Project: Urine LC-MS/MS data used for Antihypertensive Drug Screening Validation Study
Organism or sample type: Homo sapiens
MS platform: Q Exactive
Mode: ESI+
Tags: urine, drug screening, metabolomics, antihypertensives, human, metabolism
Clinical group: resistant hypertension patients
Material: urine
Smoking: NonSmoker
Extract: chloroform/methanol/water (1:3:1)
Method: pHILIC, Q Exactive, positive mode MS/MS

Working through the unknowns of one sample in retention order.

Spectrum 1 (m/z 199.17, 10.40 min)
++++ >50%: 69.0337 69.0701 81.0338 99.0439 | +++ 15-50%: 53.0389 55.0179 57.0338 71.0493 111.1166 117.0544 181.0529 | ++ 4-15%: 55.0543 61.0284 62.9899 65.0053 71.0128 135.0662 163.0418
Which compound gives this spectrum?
Fragments with one fitting formula: 111.1166 C8H15+, 99.0439 C5H7O2+, 71.0493 C4H7O+, 71.0128 C3H3O2+, 69.0701 C5H9+, 69.0337 C4H5O+, 61.0284 C2H5O2+, 57.0338 C3H5O+, 55.0543 C4H7+, 55.0179 C3H3O+, 53.0389 C4H5+. No formula scored well. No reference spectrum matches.

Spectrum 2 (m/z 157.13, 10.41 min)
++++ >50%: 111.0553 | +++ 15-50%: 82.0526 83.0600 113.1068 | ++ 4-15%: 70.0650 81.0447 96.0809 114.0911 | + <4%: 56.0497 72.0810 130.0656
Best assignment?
Fragments with one fitting formula: 83.0600 C4H7N2+. No formula scored well. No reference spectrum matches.

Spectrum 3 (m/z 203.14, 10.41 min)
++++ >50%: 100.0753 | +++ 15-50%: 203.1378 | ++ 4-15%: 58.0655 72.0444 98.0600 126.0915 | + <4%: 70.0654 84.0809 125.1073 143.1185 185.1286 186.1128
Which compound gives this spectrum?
Fragments with one fitting formula: 126.0915 C7H12NO+, 100.0753 C5H10NO+, 98.0600 C5H8NO+, 72.0444 C3H6NO+, 58.0655 C3H8N+. No formula scored well. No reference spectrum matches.

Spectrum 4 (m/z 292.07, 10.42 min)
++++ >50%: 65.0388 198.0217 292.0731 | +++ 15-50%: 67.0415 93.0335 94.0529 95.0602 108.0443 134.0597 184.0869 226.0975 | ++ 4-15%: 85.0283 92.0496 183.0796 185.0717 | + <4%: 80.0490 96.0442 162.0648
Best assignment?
Fragments with one fitting formula: 134.0597 C8H8NO+, 108.0443 C6H6NO+, 96.0442 C5H6NO+, 95.0602 C5H7N2+, 93.0335 C6H5O+, 92.0496 C6H6N+, 85.0283 C4H5O2+, 65.0388 C5H5+. No formula scored well. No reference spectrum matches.

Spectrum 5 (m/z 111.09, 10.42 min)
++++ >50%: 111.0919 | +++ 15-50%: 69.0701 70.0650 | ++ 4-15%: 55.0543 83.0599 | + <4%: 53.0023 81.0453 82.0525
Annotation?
Fragments with one fitting formula: 83.0599 C4H7N2+, 70.0650 C4H8N+, 69.0701 C5H9+, 55.0543 C4H7+. Possible markers: 70.0650 (proline immonium). No formula scored well. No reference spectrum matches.

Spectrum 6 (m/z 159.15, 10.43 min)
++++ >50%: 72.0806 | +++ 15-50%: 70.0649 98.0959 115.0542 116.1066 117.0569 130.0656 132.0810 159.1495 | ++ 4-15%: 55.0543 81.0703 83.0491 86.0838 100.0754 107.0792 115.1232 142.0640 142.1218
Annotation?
Fragments with one fitting formula: 116.1066 C6H14NO+, 115.1232 C6H15N2+, 100.0754 C5H10NO+, 72.0806 C4H10N+, 70.0649 C4H8N+, 55.0543 C4H7+. Possible markers: 70.0649 (proline immonium). No formula scored well. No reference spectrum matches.

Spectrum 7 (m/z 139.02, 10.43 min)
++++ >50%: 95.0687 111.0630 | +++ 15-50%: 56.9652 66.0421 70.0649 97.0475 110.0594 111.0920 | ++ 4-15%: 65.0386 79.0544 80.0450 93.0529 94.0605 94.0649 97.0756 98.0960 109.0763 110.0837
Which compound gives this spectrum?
Fragments with one fitting formula: 65.0386 C5H5+. No formula scored well. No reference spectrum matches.

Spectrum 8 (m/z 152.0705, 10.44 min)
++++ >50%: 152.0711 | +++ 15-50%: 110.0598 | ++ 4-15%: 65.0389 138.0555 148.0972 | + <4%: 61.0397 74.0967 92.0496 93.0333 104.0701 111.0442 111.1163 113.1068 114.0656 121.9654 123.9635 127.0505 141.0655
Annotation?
Fragments with one fitting formula: 111.0442 C6H7O2+, 110.0598 C6H8NO+, 92.0496 C6H6N+, 74.0967 C4H12N+, 65.0389 C5H5+. No formula scored well. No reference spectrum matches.
